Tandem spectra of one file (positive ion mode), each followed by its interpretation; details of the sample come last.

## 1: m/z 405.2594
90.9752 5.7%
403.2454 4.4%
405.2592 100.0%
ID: Best ion formula, uncertain: C22H38NaO5+. This scan alone may not settle the call. Elutes at 714 s.

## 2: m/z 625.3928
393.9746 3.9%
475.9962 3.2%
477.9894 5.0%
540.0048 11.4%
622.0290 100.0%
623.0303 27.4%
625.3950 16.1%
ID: The ion is C32H58NaO10+. This ion alone may not settle the call. Some main peaks are unassigned, so the spectrum may be mixed. Elutes at 724 s.

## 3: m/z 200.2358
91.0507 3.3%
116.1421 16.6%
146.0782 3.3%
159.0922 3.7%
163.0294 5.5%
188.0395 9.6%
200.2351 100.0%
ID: The ion is C13H30N+. This scan alone may not settle the call. Elutes at 726 s.

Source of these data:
Organism: Homo sapiens
Acquired on: maXis
Preparation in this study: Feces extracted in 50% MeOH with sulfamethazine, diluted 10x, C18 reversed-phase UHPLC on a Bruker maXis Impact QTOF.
Treatment: no buffer
Material: feces
Clinical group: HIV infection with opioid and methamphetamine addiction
Extract: 50% methanol
Method: C18 RP-UHPLC, Bruker maXis Impact
Dataset: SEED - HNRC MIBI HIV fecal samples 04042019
Keywords: CMI, SEED, HIV, fecal, Human
